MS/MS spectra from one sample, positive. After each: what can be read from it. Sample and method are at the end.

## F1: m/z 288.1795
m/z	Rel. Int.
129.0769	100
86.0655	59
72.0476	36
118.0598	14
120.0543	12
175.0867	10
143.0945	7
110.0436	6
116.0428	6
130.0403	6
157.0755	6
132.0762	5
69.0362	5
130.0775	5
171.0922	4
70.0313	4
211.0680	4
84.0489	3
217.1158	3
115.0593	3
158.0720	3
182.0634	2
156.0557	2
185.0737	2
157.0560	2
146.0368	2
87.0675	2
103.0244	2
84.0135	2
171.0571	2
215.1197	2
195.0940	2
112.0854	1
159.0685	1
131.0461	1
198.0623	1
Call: Reads as magnesium adduct ion (MgC13H28O5+). Confidence 0.64. RT = 2.4 min

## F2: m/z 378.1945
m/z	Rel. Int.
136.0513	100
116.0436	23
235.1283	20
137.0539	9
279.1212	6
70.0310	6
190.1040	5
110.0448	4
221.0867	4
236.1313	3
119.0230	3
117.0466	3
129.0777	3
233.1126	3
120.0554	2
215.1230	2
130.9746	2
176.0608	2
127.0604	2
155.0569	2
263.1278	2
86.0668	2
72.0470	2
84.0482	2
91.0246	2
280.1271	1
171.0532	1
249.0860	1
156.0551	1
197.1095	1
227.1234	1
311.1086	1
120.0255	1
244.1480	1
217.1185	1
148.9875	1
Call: Reads as magnesium adduct ion (MgC11H31N4O7Na+). Confidence 0.76. RT = 2.2 min

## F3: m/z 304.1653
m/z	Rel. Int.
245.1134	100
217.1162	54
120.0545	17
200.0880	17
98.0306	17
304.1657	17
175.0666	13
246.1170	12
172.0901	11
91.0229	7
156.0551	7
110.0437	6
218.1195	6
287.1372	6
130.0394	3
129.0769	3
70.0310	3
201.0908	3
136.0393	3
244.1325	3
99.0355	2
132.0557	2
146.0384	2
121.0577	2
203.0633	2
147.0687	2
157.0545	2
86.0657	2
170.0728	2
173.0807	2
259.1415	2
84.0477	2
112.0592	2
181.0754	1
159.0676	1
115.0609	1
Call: Reads as magnesium adduct ion (MgC14H29O3Cl+). Confidence 0.91. RT = 1.1 min

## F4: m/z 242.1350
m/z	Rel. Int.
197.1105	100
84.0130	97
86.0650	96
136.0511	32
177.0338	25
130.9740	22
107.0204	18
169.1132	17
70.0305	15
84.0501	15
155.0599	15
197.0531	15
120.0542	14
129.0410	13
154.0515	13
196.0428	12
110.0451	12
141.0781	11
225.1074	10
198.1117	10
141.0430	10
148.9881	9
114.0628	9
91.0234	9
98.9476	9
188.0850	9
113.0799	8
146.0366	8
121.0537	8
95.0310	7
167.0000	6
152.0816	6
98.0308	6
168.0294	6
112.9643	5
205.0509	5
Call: Mass differences fit NH3 to 225.1074. RT = 1.4 min

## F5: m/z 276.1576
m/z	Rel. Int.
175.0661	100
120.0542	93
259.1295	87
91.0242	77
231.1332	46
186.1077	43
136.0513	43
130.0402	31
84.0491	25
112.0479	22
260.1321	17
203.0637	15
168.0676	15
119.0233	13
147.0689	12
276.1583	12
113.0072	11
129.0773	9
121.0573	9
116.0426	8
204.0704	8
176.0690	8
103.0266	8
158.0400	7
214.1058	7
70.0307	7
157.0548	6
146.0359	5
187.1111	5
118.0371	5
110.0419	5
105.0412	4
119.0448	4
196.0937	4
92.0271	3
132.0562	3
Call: Mass differences fit NH3 to 259.1295. RT = 0.8 min

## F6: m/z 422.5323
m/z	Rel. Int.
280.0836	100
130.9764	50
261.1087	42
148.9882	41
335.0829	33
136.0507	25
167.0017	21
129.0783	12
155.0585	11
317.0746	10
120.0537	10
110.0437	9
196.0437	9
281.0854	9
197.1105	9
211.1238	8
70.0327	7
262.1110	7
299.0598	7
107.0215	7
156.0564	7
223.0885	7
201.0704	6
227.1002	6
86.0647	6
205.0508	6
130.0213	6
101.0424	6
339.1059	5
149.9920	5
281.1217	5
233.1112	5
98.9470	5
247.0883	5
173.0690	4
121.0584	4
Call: Likely inorganic or metal-containing ion. A better scan would help confirm this. Confidence 0.78. RT = 1.8 min

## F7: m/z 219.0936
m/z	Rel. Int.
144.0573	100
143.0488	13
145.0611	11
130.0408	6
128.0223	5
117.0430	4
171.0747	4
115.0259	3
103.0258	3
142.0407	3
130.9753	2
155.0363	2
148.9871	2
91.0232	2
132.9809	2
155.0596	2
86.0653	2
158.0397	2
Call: Likely inorganic or metal-containing ion. A better scan would help confirm this. Confidence 0.77. RT = 1.7 min

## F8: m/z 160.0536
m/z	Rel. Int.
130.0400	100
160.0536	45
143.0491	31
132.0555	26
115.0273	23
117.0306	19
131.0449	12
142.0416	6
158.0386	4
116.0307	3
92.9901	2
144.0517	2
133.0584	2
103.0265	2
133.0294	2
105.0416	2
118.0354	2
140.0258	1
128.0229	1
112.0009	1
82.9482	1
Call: No annotation. RT = 0.6 min

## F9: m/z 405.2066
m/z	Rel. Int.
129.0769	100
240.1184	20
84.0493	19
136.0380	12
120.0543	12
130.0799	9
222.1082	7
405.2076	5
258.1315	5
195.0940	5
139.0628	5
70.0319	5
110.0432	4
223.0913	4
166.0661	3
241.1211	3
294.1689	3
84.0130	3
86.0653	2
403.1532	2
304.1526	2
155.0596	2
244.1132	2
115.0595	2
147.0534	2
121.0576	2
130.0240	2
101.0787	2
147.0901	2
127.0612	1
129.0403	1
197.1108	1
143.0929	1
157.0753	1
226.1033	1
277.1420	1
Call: Reads as magnesium adduct ion (MgC14H34N2O8Na+). Confidence 0.58. RT = 2.4 min

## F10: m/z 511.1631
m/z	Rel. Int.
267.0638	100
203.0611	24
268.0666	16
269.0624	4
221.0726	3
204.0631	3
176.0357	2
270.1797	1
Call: Candidate ion formulas, none certain: C23H28N4NaO6S+, score 0.11. RT = 0.6 min

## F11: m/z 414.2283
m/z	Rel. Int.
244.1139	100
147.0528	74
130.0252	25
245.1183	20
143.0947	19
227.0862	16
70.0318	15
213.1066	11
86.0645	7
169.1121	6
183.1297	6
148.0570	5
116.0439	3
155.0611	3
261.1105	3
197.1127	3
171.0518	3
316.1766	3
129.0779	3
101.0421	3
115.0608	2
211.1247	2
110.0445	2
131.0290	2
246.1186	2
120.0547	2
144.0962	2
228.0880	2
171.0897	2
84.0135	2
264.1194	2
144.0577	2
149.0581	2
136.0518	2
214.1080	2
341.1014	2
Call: Reads as magnesium adduct ion (MgC18H36N3O4S+). Confidence 0.63. RT = 1.6 min

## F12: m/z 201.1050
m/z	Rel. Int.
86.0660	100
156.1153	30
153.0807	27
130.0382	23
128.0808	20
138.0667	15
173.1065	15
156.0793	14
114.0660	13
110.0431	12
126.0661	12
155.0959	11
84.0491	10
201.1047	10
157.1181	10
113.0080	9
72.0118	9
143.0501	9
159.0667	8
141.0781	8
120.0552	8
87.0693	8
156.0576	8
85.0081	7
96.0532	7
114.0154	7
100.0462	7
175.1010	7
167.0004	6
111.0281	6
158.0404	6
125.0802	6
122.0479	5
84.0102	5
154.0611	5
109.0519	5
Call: Not annotated. RT = 0.7 min

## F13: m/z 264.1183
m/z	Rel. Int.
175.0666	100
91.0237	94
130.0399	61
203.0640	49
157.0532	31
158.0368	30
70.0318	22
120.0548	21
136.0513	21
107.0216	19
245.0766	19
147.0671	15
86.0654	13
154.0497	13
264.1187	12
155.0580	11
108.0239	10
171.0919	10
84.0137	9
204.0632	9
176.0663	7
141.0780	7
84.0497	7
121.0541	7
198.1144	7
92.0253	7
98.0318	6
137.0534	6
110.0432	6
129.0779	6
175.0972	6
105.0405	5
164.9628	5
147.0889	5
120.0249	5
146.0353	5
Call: Fragments with one fitting formula: 171.0919 C11H11N2+, 130.0399 C7H4N3+. RT = 1.3 min

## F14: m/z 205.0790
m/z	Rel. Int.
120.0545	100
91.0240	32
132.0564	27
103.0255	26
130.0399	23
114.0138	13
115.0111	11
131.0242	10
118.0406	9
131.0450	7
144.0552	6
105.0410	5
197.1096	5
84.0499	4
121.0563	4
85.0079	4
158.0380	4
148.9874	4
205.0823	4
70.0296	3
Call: Unknown. RT = 1.6 min

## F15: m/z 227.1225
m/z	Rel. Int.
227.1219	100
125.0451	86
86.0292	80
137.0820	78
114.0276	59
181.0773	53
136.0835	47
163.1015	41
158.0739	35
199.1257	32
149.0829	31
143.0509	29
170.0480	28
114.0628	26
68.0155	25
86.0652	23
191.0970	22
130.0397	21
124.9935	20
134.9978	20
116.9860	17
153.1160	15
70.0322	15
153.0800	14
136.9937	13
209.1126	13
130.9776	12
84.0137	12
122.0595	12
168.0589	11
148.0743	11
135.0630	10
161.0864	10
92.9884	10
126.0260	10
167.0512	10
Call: Mass differences fit H2O to 209.1126. RT = 2.0 min

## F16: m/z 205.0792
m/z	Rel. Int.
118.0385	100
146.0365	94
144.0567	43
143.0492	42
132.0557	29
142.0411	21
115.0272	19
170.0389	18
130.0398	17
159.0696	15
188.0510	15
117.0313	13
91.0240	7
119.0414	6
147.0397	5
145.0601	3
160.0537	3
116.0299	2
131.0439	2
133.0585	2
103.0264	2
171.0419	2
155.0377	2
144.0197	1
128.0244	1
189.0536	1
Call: No annotation. RT = 0.9 min

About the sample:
Organism: Micrococcus sp.
Mass spectrometer: impact HD
Preparation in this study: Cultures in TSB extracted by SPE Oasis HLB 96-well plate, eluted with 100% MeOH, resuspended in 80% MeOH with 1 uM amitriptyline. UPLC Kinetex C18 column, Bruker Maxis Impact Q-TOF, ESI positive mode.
This injection: setting: human skin isolate; extract: SPE HLB, 100% MeOH elution; material: culture extract of skin isolate; medium: TSB
Study: Human Skin Microbiome Isolates
MassIVE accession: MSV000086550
